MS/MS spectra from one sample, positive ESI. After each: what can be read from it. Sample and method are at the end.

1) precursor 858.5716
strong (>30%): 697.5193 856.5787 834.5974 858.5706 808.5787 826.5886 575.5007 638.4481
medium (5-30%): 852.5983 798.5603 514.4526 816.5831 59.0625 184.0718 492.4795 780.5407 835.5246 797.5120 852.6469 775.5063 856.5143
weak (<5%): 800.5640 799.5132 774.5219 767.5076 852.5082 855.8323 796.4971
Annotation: Ion formula probably C50H76N5O7+. This ion alone may not settle the call. RT 5.2 min.

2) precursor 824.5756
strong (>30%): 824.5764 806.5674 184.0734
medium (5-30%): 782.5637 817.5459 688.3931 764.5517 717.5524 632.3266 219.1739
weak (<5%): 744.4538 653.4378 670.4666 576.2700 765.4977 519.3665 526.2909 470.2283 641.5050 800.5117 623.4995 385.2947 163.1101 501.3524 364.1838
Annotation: Probably PC 38:5;O, C46H82NO9P, as [M+H]+. A better scan would help confirm this. RT 5.1 min.
Peaks:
- 184.0734: C5H15NO4P+
- 219.1739: C15H23O+
- 782.5637: C44H81NO8P+ loss of C2H2O
- 806.5674: C46H81NO8P+ loss of H2O
- 824.5764: C46H83NO9P+ precursor

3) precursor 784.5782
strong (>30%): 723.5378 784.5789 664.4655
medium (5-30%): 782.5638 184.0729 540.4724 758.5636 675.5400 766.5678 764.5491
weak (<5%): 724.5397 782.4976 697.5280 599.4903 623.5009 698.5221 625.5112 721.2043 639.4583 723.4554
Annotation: Ion formula probably C44H83NO8P+. A better scan would help confirm this. RT 5.4 min.

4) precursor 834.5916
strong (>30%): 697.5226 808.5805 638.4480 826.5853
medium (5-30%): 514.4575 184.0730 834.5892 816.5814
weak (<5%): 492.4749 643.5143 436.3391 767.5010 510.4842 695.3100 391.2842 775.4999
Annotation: C44H84NO13+; most likely C44H83NO13 as [M+H]+. No structure assigned. Class: Sphingolipids. A better scan would help confirm this. RT 5.2 min.
Peaks:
- 184.0730: C9H12O4+•
- 492.4749: C32H62NO2+
- 638.4480: C32H64NO11+
- 697.5226: C40H73O9+
- 808.5805: C42H82NO13+ loss of C2H2
- 816.5814: C44H82NO12+ loss of H2O
- 834.5892: C44H84NO13+ precursor

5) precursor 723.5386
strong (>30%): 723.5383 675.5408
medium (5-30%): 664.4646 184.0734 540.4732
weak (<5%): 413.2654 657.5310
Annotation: Ion formula probably C39H77N2NaO6P+. Class: Sphingolipids. RT 5.3 min.
Peaks:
- 664.4646: C36H68NNaO6P+ loss of C3H9N
- 723.5383: C39H77N2NaO6P+ precursor

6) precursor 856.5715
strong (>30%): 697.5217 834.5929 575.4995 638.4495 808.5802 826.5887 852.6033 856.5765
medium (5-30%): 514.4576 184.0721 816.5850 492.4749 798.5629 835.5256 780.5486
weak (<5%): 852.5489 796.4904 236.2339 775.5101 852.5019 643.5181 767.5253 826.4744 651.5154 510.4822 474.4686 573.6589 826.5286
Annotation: Probably Hex2Cer 32:1;O2, C44H83NO13, as [M+Na]+. This ion alone may not settle the call. RT 5.2 min.
Peaks:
- 638.4495: C32H64NO11+
- 780.5486: C40H78NO13+ loss of C4H5Na
- 808.5802: C42H82NO13+ loss of C2HNa
- 856.5765: C44H83NNaO13+ precursor

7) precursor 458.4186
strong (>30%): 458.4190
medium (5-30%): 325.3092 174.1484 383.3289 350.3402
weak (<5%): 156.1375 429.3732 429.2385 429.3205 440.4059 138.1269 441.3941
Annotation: Ion formula C27H56NO4+; adduct and structure open. Class: Fatty Acyls. A better scan would help confirm this. RT 5.2 min.
Peaks:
- 138.1269: C9H16N+
- 156.1375: C9H18NO+
- 174.1484: C9H20NO2+
- 325.3092: C21H41O2+
- 458.4190: C27H56NO4+ precursor

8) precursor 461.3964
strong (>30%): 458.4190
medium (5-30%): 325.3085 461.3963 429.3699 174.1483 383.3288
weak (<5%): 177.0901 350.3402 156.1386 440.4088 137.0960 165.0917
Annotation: Ion formula probably C30H53O3+. A better scan would help confirm this. Some main peaks are unassigned, so the spectrum may be mixed. RT 5.2 min.

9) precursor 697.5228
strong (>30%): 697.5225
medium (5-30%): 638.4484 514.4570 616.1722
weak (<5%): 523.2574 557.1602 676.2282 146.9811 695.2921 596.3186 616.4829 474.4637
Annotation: C37H75N2NaO6P+; most likely C37H75N2O6P as [M+Na]+. No structure assigned. RT 5.4 min.
Peaks:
- 514.4570: C32H61NNaO2+
- 638.4484: C34H66NNaO6P+ loss of C3H9N
- 697.5225: C37H75N2NaO6P+ precursor

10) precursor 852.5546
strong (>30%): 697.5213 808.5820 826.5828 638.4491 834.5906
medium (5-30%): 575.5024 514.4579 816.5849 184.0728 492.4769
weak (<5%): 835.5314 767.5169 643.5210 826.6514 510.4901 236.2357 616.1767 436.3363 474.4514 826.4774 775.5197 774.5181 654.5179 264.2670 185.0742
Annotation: Ion formula probably C43H83NO13P+. A better scan would help confirm this. RT 5.2 min.

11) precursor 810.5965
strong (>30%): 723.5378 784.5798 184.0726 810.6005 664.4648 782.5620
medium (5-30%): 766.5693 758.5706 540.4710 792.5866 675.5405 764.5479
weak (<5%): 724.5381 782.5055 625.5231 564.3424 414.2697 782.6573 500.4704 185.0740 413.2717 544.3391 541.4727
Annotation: C46H85NO8P+; most likely C46H84NO8P as [M+H]+. No structure assigned. Class: Glycerophospholipids. RT 5.4 min.
Peaks:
- 184.0726: C5H15NO4P+
- 664.4648: C38H67NO6P+
- 758.5706: C42H81NO8P+ loss of C4H4
- 766.5693: C44H81NO7P+ loss of C2H4O
- 784.5798: C44H83NO8P+ loss of C2H2
- 792.5866: C46H83NO7P+ loss of H2O
- 810.6005: C46H85NO8P+ precursor

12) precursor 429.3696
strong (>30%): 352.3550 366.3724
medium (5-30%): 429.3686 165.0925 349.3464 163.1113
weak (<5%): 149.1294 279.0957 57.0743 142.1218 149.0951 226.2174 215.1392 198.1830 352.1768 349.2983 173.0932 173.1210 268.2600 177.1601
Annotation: Ion formula probably C29H49O2+. This spectrum alone may not be enough to confirm it. Some main peaks are unassigned, so the spectrum may be mixed. RT 5.4 min.

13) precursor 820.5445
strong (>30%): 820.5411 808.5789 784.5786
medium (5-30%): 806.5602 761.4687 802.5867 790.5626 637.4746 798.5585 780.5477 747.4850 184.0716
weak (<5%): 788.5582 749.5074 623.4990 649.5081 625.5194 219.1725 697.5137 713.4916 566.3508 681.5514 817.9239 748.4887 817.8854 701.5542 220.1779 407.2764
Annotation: Ion formula probably C44H80NNaO9P+. A better scan would help confirm this. RT 5.3 min.

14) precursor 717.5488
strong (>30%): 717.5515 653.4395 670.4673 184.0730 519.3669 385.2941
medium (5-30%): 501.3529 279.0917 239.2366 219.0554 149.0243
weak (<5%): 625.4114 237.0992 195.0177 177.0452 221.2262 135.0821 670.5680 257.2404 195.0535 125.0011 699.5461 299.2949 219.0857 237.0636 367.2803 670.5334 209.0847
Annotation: Ion formula probably C39H78N2O7P+. A better scan would help confirm this. RT 5.1 min.

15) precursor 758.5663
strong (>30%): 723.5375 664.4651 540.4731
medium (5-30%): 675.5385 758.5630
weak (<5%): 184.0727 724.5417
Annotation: Ion formula probably C42H81NO8P+. A better scan would help confirm this. RT 5.3 min.

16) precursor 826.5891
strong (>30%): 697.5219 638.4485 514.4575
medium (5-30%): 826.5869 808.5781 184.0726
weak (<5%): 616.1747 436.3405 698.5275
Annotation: Ion formula probably C46H85NO9P+. A better scan would help confirm this. RT 5.2 min.

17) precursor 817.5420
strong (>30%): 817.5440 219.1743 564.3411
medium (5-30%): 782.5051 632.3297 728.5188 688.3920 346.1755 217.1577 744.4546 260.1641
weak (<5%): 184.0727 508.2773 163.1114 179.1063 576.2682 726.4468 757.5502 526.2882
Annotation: C48H73N4O7+; most likely C48H69N3O7 as [M+NH4]+. No structure assigned. Class: Benzene and substituted derivatives. RT 5.3 min.
Chance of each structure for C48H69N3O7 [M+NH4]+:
- CC(C)(C)c1cc(Cn2c(=O)n(Cc3cc(C(C)(C)C)c(O)c(C(C)(C)C)c3)c(=O)n(C(O)c3cc(C(C)(C)C)c(O)c(C(C)(C)C)c3)c2=O)cc(C(C)(C)C)c1O (in silico) (12%)
- CC(C)(C)c1cc(Cn2c(=O)n(Cc3cc(C(C)(C)C)c(O)c(C(C)(C)C)c3)c(=O)n(Cc3cc(C(C)(C)C)c(O)c(C(C)(C)CO)c3)c2=O)cc(C(C)(C)C)c1O (in silico) (4%)
- something else (84%)
Peaks:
- 217.1577: C15H21O+
- 219.1743: C15H23O+
- 260.1641: C16H22NO2+
- 346.1755: C18H24N3O4+
- 564.3411: C33H46N3O5+
- 632.3297: C36H46N3O7+
- 688.3920: C40H54N3O7+
- 744.4546: C44H62N3O7+ loss of C4H11N
- 782.5051: C48H68N3O6+ loss of H2O + NH3
- 817.5440: C48H73N4O7+ precursor

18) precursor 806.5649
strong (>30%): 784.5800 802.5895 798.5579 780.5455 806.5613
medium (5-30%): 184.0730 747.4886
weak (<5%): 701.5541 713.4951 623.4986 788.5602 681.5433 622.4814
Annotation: Ion formula probably C46H81NO8P+. Some main peaks are unassigned, so the spectrum may be mixed. RT 5.2 min.

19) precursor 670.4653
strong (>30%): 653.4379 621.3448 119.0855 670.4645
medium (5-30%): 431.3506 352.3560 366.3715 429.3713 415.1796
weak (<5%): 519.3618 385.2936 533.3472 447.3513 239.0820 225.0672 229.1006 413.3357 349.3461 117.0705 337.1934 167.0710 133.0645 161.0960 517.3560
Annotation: C40H64NO7+; most likely C40H60O7 as [M+NH4]+. No structure assigned. A better scan would help confirm this. RT 5.4 min.
Chance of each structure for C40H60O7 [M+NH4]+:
- CCCCCCCCCCCCCCCCCC(=O)OCC(O)C1OC(c2ccc(C)cc2)OC2COC(c3ccc(C)cc3)OC21 (27%)
- something else (73%)
Peaks:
- 119.0855: C9H11+
- 352.3560: C23H46NO+
- 366.3715: C24H48NO+
- 429.3713: C29H49O2+
- 431.3506: C28H47O3+
- 653.4379: C40H61O7+ loss of NH3
- 670.4645: C40H64NO7+ precursor

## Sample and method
Organism or sample type: Homo sapiens
Sample: material: plasma
Project: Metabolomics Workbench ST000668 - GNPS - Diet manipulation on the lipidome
